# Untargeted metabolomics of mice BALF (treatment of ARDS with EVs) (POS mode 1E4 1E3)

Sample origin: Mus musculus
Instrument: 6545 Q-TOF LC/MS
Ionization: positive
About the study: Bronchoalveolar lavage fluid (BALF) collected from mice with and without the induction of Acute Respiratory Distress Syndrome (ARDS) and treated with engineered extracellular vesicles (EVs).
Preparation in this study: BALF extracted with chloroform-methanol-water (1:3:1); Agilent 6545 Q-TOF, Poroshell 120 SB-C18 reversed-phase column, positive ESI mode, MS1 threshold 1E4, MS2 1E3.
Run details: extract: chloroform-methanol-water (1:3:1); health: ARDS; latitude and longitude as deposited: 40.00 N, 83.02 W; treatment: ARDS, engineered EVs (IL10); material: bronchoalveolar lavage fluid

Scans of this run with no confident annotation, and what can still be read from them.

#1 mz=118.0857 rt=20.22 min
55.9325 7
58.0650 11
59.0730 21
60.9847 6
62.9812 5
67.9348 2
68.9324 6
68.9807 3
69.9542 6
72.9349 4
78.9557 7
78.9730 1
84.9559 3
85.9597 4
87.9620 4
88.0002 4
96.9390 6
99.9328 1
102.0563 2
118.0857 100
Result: The ion is C5H12NO2+.

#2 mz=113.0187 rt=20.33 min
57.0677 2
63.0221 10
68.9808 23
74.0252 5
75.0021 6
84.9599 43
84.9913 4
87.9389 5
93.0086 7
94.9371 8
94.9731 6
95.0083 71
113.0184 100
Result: Losses from the precursor: H2O to 95.0083. No formula scored well. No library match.

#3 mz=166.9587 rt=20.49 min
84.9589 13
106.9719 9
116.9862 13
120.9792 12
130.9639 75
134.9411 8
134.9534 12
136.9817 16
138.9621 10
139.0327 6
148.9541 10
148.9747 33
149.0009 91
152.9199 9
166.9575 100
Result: Reads as inorganic or metal-containing ion.

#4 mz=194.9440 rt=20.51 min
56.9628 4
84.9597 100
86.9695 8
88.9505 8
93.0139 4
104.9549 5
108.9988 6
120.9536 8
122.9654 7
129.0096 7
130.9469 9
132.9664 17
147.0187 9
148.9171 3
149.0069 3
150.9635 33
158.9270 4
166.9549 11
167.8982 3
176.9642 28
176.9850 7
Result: Reads as inorganic or metal-containing ion.

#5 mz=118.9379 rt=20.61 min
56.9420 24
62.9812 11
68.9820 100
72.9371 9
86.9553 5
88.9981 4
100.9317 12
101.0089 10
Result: Reads as inorganic or metal-containing ion.

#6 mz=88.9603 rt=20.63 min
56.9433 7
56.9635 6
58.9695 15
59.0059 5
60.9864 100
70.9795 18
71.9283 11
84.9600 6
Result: Reads as inorganic or metal-containing ion.

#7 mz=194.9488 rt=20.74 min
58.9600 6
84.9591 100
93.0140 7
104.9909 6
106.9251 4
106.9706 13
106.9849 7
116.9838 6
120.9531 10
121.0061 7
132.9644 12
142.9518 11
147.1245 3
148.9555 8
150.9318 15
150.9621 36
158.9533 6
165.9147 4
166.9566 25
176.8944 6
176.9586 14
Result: Reads as inorganic or metal-containing ion.

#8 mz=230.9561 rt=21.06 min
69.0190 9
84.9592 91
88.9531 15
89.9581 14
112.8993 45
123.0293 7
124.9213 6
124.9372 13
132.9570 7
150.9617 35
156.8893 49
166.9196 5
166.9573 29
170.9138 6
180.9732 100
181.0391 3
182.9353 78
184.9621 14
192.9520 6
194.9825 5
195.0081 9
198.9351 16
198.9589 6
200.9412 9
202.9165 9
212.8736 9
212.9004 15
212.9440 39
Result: Reads as inorganic or metal-containing ion.

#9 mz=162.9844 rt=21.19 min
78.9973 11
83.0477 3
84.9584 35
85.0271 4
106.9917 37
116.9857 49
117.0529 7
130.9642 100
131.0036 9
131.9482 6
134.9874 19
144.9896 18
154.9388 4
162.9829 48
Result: Reads as inorganic or metal-containing ion.

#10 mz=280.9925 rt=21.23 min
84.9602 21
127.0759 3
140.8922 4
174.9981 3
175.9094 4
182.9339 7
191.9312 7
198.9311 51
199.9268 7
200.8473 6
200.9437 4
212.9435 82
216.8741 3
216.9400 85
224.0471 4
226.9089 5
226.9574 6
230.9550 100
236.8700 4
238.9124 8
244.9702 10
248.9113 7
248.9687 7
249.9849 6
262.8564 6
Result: Reads as inorganic or metal-containing ion.

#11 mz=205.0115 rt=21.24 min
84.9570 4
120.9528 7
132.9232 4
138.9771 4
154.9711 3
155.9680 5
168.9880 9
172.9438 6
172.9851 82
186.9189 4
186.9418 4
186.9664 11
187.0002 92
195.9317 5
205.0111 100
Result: Losses from the precursor: H2O to 187.0002, CH4O to 172.9851. Candidate ion formulas, none certain: C5H6ClN4O3+, score 0.36. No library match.

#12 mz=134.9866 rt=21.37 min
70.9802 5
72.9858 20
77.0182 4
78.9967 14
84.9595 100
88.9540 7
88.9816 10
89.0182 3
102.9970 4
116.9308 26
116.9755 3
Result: Reads as inorganic or metal-containing ion.

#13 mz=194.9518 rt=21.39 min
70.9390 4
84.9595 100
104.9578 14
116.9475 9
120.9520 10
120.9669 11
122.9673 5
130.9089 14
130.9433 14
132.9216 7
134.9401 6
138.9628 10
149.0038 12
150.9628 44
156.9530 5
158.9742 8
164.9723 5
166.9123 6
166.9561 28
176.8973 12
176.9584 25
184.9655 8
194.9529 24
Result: Reads as inorganic or metal-containing ion.

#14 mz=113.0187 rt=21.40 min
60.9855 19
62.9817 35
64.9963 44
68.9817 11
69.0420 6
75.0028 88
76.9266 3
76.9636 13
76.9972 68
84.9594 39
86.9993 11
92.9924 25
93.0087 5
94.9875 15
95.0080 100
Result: Losses from the precursor: H2O to 95.0080, 2 H2O to 76.9972. No formula scored well. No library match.

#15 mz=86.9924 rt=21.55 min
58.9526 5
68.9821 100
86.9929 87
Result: Reads as inorganic or metal-containing ion.

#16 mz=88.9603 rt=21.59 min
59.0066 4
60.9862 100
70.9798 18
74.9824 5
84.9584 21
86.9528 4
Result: Reads as inorganic or metal-containing ion.

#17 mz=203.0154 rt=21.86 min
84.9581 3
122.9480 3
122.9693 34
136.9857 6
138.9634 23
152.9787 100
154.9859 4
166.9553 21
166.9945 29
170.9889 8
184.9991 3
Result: Reads as inorganic or metal-containing ion.

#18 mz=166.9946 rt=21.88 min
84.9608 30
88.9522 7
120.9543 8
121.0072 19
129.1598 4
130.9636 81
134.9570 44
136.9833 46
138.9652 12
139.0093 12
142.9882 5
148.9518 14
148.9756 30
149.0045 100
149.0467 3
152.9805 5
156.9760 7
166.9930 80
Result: Reads as inorganic or metal-containing ion.

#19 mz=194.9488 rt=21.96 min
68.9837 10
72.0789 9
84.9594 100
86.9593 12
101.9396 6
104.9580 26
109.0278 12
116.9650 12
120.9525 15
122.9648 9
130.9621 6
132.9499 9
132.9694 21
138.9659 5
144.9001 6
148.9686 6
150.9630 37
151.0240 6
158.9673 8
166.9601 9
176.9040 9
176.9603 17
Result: Reads as inorganic or metal-containing ion.
